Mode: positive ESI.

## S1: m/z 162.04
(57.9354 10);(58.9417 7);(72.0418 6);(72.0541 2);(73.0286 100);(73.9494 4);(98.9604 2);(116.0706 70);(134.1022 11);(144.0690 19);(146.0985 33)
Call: Not annotated. Eluted at 922 s.

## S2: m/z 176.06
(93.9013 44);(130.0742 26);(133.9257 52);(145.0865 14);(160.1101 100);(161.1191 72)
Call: Likely inorganic or metal-containing ion. This scan alone may not settle the call. Eluted at 922 s.

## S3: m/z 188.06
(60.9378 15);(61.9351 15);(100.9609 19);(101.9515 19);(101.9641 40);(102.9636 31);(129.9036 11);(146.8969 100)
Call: Likely inorganic or metal-containing ion. Eluted at 922 s.

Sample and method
Instrument: ABI Sciex 5600 TripleTOF
Run type: standard
Sample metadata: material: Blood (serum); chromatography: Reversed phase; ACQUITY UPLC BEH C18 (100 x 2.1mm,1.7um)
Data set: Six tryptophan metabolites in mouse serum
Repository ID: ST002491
